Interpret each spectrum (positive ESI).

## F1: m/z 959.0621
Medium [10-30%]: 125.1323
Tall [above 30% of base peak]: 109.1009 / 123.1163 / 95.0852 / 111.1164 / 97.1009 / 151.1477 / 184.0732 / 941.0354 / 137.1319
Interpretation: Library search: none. No confident formula. Low-mass fragments fit 151.1477 C11H19+, 137.1319 C10H17+, 125.1323 C9H17+, 123.1163 C9H15+, 111.1164 C8H15+, 109.1009 C8H13+, 97.1009 C7H13+, 95.0852 C7H11+. Observed at 75.1 min.

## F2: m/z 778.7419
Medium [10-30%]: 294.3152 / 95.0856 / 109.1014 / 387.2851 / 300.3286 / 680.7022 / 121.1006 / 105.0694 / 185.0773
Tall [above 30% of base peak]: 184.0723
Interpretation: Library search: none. No confident formula. Low-mass fragments fit 121.1006 C9H13+, 109.1014 C8H13+, 105.0694 C8H9+, 95.0856 C7H11+. Observed at 75.2 min.

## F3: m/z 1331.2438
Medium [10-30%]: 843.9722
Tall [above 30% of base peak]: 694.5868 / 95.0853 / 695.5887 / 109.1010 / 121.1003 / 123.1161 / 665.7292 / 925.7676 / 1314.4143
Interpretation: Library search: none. No confident formula. Low-mass fragments fit 123.1161 C9H15+, 109.1010 C8H13+, 95.0853 C7H11+. Observed at 75.2 min.

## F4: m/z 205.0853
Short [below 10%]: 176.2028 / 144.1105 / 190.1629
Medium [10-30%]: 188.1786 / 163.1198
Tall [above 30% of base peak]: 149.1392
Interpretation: Best ion formula, uncertain: C12H13O3+. This scan alone may not settle the call. Much of the strong signal is not assigned to this ion. Observed at 75.3 min.

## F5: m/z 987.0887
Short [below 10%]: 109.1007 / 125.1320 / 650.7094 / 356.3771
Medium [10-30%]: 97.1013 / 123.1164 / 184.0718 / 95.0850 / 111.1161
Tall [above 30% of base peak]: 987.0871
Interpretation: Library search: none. No confident formula. Low-mass fragments fit 125.1320 C9H17+, 123.1164 C9H15+, 111.1161 C8H15+, 109.1007 C8H13+, 97.1013 C7H13+, 95.0850 C7H11+. Observed at 75.3 min.

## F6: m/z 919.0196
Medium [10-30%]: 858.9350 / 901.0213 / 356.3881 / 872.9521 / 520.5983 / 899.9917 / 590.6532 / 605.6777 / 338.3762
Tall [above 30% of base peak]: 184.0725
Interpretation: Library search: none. No confident formula. Observed at 75.3 min.

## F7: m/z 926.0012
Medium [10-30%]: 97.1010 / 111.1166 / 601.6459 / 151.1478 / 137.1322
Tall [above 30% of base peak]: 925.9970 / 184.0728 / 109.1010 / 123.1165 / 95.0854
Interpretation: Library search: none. No confident formula. Low-mass fragments fit 151.1478 C11H19+, 137.1322 C10H17+, 123.1165 C9H15+, 111.1166 C8H15+, 109.1010 C8H13+, 97.1010 C7H13+, 95.0854 C7H11+. Observed at 75.4 min.

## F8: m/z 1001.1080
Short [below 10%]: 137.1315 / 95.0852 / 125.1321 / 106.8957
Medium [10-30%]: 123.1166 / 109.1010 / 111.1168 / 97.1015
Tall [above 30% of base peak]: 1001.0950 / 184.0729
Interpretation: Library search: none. No confident formula. Low-mass fragments fit 125.1321 C9H17+, 123.1166 C9H15+, 111.1168 C8H15+, 109.1010 C8H13+, 97.1015 C7H13+, 95.0852 C7H11+. Observed at 75.7 min.

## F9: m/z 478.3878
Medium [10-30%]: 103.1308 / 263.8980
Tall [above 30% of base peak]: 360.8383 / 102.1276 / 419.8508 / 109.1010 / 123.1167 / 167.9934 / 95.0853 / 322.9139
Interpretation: Best ion formula, uncertain: C29H52NO4+. This scan alone may not settle the call. Observed at 75.7 min.

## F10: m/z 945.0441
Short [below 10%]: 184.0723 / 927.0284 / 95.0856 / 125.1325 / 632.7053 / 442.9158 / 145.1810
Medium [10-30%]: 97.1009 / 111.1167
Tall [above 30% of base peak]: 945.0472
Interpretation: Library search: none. No confident formula. Losses from the precursor: H2O to 927.0284. Low-mass fragments fit 125.1325 C9H17+, 111.1167 C8H15+, 97.1009 C7H13+, 95.0856 C7H11+. Observed at 75.7 min.

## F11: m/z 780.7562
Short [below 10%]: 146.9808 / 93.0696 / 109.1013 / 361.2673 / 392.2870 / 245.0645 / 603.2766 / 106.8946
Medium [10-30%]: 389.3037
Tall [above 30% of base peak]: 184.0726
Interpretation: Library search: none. No confident formula. Low-mass fragments fit 109.1013 C8H13+, 93.0696 C7H9+. Observed at 75.9 min.

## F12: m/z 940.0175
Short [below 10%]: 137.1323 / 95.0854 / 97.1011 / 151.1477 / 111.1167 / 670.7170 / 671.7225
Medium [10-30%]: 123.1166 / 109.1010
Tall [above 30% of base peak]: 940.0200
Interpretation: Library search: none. No confident formula. Low-mass fragments fit 151.1477 C11H19+, 137.1323 C10H17+, 123.1166 C9H15+, 111.1167 C8H15+, 109.1010 C8H13+, 97.1011 C7H13+, 95.0854 C7H11+. Observed at 75.9 min.

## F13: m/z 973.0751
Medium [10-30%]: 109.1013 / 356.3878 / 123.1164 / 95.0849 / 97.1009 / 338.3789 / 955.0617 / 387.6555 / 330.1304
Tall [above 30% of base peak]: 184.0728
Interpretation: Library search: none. No confident formula. Losses from the precursor: H2O to 955.0617. Low-mass fragments fit 123.1164 C9H15+, 109.1013 C8H13+, 97.1009 C7H13+, 95.0849 C7H11+. Observed at 76.2 min.

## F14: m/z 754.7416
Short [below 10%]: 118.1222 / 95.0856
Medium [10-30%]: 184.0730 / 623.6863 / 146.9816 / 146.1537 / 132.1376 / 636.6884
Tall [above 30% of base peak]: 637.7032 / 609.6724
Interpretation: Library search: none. No confident formula. Low-mass fragments fit 146.1537 C8H20NO+, 132.1376 C7H18NO+, 118.1222 C6H16NO+, 95.0856 C7H11+. Observed at 76.2 min.

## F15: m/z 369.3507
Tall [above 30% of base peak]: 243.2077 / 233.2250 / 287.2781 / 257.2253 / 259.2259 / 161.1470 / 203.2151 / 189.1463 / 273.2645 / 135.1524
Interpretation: Best ion formula, uncertain: C27H45+. Much of the strong signal is not assigned to this ion. Observed at 76.3 min.

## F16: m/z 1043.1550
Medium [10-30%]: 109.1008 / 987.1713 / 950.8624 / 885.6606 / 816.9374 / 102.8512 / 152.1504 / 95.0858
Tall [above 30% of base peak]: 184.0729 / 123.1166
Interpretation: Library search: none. No confident formula. Low-mass fragments fit 123.1166 C9H15+, 109.1008 C8H13+, 95.0858 C7H11+. Observed at 76.4 min.

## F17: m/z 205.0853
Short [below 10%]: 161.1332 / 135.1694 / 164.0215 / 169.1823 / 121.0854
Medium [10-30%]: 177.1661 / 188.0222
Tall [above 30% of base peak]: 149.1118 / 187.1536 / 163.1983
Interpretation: Composition C12H13O3+; not identified further. This scan alone may not settle the call. Much of the strong signal is not assigned to this ion. Observed at 76.4 min.

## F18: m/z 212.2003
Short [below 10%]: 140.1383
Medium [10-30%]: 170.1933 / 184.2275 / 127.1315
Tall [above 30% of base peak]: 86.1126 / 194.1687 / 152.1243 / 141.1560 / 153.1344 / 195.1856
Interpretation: Best ion formula, uncertain: C13H26NO+. Much of the strong signal is not assigned to this ion. Observed at 76.5 min.

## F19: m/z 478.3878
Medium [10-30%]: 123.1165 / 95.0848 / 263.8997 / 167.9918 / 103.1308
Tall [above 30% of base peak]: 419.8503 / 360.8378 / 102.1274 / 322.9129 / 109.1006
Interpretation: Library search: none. No confident formula. Low-mass fragments fit 123.1165 C9H15+, 109.1006 C8H13+, 102.1274 C6H16N+. Observed at 76.6 min.

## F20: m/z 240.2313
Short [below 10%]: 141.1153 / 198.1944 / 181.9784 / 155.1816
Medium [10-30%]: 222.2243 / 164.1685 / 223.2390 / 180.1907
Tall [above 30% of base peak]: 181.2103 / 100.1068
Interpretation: Best ion formula, uncertain: C15H30NO+. This scan alone may not settle the call. Much of the strong signal is not assigned to this ion. Observed at 76.8 min.

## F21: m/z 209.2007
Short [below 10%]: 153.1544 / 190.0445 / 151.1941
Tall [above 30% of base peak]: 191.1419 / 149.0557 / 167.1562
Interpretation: Composition C13H25N2+; not identified further. This scan alone may not settle the call. Much of the strong signal is not assigned to this ion. Observed at 77.2 min.

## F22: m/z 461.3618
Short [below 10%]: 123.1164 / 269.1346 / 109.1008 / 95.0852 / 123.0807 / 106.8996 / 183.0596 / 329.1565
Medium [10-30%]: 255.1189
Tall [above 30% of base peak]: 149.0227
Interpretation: [M+H]+ of C29H48O4; a weak lead is 1-O-decyl 2-O-(9-methyldecyl) benzene-1,2-dicarboxylate, CCCCCCCCCCOC(=O)c1ccccc1C(=O)OCCCCCCCCC(C)C or something close to it. This scan alone may not settle the call. Estimated probability 0.51. Observed at 77.4 min.
Assigned peaks: 95.0852 C7H11+; 109.1008 C8H13+; 123.0807 C8H11O+; 123.1164 C9H15+; 149.0227 C8H5O3+
Chance of each structure for C29H48O4 [M+H]+: 1-O-decyl 2-O-undecyl benzene-1,2-dicarboxylate, CCCCCCCCCCCOC(=O)c1ccccc1C(=O)OCCCCCCCCCC, p=22%; CCCCCCCCCCCCCCOC(=O)c1ccccc1C(=O)OC(C(C)C)C(C)C, p=4%; 2-O-heptan-2-yl 1-O-tetradecyl benzene-1,2-dicarboxylate, CCCCCCCCCCCCCCOC(=O)c1ccccc1C(=O)OC(C)CCCCC, p=3%; 1-O-decyl 2-O-(9-methyldecyl) benzene-1,2-dicarboxylate, CCCCCCCCCCOC(=O)c1ccccc1C(=O)OCCCCCCCCC(C)C, p=3%; none of these, p=68%

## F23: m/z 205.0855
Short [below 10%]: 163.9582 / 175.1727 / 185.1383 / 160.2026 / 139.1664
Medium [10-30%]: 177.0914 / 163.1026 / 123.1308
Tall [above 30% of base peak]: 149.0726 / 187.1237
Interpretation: Best ion formula, uncertain: C12H13O3+. This scan alone may not settle the call. Much of the strong signal is not assigned to this ion. Observed at 77.4 min.

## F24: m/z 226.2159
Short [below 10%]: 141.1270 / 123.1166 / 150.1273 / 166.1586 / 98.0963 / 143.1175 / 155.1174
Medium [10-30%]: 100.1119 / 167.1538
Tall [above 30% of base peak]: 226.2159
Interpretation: Best ion formula, uncertain: C14H28NO+. This spectrum alone may not be enough to confirm it. Estimated probability 0.81. Observed at 77.6 min.
Assigned peaks: 98.0963 C6H12N+; 100.1119 C6H14N+; 123.1166 C9H15+; 141.1270 C9H17O+ (C5H11N lost); 166.1586 C11H20N+ (C3H8O lost); 226.2159 C14H28NO+ (precursor)

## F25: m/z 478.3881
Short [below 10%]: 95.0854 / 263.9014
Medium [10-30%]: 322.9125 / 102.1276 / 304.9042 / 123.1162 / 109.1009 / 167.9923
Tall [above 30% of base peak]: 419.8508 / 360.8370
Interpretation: Best ion formula, uncertain: C29H52NO4+. This scan alone may not settle the call. Much of the strong signal is not assigned to this ion. Observed at 77.7 min.

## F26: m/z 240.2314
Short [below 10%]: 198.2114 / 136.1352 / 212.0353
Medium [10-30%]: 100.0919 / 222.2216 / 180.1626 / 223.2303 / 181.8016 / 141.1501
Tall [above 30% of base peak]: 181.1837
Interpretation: Best ion formula, uncertain: C15H30NO+. Observed at 77.8 min.

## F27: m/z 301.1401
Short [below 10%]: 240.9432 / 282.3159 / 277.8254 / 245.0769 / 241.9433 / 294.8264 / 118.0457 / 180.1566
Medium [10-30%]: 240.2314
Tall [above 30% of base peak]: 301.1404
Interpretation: Composition C16H22NaO4+; not identified further. This ion alone may not settle the call. Observed at 77.9 min.

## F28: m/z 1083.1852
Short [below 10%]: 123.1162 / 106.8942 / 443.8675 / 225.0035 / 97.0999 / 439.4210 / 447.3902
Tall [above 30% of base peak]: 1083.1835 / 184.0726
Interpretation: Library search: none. No confident formula. Low-mass fragments fit 123.1162 C9H15+, 97.0999 C7H13+. Observed at 78.1 min.

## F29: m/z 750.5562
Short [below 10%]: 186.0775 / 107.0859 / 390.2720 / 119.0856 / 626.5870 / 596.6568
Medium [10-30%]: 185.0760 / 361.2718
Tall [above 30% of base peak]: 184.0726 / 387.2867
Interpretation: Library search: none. No confident formula. Low-mass fragments fit 119.0856 C9H11+, 107.0859 C8H11+. Observed at 78.2 min.

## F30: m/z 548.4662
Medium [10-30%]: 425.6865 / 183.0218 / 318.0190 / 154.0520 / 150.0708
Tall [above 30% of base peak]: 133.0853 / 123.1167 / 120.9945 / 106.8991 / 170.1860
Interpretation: Best ion formula, uncertain: C34H62NO4+. This scan alone may not settle the call. Observed at 78.3 min.

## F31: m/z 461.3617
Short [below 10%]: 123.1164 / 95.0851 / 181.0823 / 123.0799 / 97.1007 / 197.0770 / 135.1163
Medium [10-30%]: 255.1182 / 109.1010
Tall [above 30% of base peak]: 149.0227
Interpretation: Ion C29H49O4+, likely [M+H]+ of C29H48O4; structure open. This scan alone may not settle the call. Estimated probability 0.70. Observed at 78.4 min.
Assigned peaks: 95.0851 C7H11+; 97.1007 C7H13+; 109.1010 C8H13+; 123.0799 C8H11O+; 123.1164 C9H15+; 135.1163 C10H15+; 149.0227 C8H5O3+

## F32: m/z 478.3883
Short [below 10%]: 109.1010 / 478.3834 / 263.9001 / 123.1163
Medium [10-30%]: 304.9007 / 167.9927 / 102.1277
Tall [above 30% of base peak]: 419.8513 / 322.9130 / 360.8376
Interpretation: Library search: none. No confident formula. Low-mass fragments fit 123.1163 C9H15+, 109.1010 C8H13+, 102.1277 C6H16N+. Observed at 78.7 min.

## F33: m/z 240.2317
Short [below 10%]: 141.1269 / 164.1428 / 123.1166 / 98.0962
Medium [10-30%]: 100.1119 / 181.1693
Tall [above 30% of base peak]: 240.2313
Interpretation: Best ion formula, uncertain: C15H30NO+. Estimated probability 0.64. Observed at 78.9 min.
Assigned peaks: 100.1119 C6H14N+; 123.1166 C9H15+; 141.1269 C9H17O+ (C6H13N lost); 240.2313 C15H30NO+ (precursor)

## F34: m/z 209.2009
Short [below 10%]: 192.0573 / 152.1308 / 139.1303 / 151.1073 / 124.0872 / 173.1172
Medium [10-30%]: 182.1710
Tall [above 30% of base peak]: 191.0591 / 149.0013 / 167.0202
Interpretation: Composition C13H25N2+; not identified further. This scan alone may not settle the call. Much of the strong signal is not assigned to this ion. Observed at 79.2 min.

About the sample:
Source: Homo sapiens
Instrument: LTQ Orbitrap Velos
Sample metadata: time: 36 h; treatment: icMERS-CoV infection; material: primary lung fibroblasts; method: lipidomics LC-MS/MS, HSST3 column, positive mode
Data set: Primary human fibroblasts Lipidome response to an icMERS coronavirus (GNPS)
